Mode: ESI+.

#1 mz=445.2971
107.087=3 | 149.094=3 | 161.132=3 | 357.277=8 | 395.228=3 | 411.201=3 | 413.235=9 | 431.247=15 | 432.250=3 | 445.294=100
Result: Best ion formula, uncertain: C27H41O5+. Another ion of the same compound would help confirm this. RT = 6.0 min

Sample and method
Sample origin: Homo sapiens
Acquired on: maXis
Preparation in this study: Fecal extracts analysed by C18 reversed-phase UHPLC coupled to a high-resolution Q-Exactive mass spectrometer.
Clinical group: Crohn's disease
Material: feces
Data set: IBD Severity Part 2 Human Samples
